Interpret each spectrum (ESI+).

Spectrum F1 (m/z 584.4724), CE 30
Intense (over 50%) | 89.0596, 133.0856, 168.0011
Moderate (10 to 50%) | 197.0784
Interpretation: Ion formula probably C30H66NO9+. Observed at 534 s.
Peak assignments: 133.0856 = C6H13O3+; 89.0596 = C4H9O2+
Chance of each structure for C30H62O9 [M+NH4]+: CCCCCCCCCCCCCCOCCOCCOCCOCCOCCOCCOCCOCCO (0.26); other (0.74)

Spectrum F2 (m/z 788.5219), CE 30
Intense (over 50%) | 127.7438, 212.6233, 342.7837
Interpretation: Ion formula C45H75NO8P+; adduct and structure open. This scan alone may not settle the call. Much of the strong signal is not assigned to this ion. Observed at 571 s.

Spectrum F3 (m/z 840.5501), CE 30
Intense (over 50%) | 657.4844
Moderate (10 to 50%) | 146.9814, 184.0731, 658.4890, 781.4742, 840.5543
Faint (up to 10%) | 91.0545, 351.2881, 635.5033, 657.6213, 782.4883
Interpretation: Ion formula probably C47H80NNaO8P+. Likely class: Glycerophospholipids. Observed at 542 s.
Peak assignments: 840.5543 = precursor; 781.4742 = C44H71NaO8P+; 635.5033 = C42H67O4+; 351.2881 = C22H39O3+; 146.9814 = C2H5NaO4P+; 91.0545 = C7H7+

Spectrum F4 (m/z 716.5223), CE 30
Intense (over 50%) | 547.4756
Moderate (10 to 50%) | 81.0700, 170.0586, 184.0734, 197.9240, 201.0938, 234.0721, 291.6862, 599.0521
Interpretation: Ion formula C39H75NO8P+; adduct and structure open. Observed at 556 s.

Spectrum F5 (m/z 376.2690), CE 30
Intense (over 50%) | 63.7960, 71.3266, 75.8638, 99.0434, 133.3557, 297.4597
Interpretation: Ion formula probably C19H38NO6+. This scan alone may not settle the call. Much of the strong signal is not assigned to this ion. The spectrum may be mixed. Observed at 545 s.

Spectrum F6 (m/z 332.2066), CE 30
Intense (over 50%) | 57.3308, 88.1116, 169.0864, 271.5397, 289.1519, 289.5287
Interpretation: Ion formula probably C16H30NO6+. Observed at 537 s.
Peak assignments: 169.0864 = C9H13O3+; 88.1116 = C5H14N+

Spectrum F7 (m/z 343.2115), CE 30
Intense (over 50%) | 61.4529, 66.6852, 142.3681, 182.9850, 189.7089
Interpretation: Ion formula probably C18H31O6+. This ion alone may not settle the call. Much of the strong signal is not assigned to this ion. Observed at 574 s.

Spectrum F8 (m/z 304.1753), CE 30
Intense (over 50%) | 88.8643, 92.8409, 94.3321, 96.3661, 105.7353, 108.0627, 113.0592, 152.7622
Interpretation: Ion formula probably C14H26NO6+. Much of the strong signal is not assigned to this ion. Observed at 537 s.

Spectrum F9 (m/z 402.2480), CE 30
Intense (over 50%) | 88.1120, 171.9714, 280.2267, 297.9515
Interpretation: Ion formula probably C20H36NO7+. This scan alone may not settle the call. The spectrum may be mixed. Observed at 536 s.
Peak assignments: 280.2267 = C17H30NO2+; 88.1120 = C5H14N+

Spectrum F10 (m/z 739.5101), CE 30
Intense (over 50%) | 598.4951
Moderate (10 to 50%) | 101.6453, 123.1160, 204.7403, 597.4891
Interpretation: Probably PE 36:5, C41H72NO8P, as [M+H]+. The selected precursor is its M+1 isotope peak. Observed at 536 s.

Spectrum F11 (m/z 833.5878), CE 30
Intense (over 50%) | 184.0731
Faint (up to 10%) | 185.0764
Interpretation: [M+H]+ of PC 40:7, C48H82NO8P. The selected precursor is its M+1 isotope peak. Observed at 553 s.

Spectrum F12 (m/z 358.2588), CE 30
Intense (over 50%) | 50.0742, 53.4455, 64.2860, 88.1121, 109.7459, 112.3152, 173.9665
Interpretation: Ion formula probably C19H36NO5+. This ion alone may not settle the call. Much of the strong signal is not assigned to this ion. The spectrum may be mixed. Observed at 553 s.

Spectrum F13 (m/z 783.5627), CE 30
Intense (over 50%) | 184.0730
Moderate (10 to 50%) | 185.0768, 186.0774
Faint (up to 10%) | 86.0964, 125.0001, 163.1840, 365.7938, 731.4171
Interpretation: Ion formula probably C43H80N2O8P+. Observed at 541 s.
Peak assignments: 184.0730 = C5H15NO4P+; 86.0964 = C5H12N+

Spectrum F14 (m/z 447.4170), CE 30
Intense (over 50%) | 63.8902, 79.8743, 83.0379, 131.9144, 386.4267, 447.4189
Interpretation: Ion formula probably C28H56NaO2+. This ion alone may not settle the call. Much of the strong signal is not assigned to this ion. Observed at 565 s.

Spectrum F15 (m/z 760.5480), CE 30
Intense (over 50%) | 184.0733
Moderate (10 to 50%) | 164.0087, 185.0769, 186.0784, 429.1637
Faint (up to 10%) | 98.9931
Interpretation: Ion formula probably C41H79NO9P+. This ion alone may not settle the call. The spectrum may be mixed. Observed at 547 s.
Peak assignments: 184.0733 = C5H15NO4P+

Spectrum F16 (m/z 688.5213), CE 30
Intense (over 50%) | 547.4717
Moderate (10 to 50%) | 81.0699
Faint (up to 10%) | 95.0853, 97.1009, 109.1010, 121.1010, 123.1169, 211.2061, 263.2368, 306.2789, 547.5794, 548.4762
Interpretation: Small ions: 123.1169 C9H15+, 109.1010 C8H13+, 95.0853 C7H11+, 81.0699 C6H9+. No formula scored well. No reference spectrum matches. Observed at 574 s.

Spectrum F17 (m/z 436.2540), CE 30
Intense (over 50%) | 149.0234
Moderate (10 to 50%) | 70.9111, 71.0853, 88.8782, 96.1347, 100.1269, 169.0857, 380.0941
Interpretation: Small ions: 169.0857 C9H13O3+, 71.0853 C5H11+. No formula scored well. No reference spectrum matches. The spectrum may be mixed. Observed at 555 s.

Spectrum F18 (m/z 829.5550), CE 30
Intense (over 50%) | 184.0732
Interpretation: Ion formula probably C46H80NNaO8P+. Likely class: Glycerophospholipids. The selected precursor is its M+1 isotope peak. Observed at 535 s.

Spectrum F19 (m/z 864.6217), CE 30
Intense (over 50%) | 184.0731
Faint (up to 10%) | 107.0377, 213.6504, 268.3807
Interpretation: Ion formula probably C48H87N3O8P+. This ion alone may not settle the call. Observed at 547 s.
Peak assignments: 184.0731 = C5H15NO4P+

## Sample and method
Mass spectrometer: Thermo Orbitrap ID-X Tribrid
Method: positive mode lipidomics, C18
Run type: pooled QC
Run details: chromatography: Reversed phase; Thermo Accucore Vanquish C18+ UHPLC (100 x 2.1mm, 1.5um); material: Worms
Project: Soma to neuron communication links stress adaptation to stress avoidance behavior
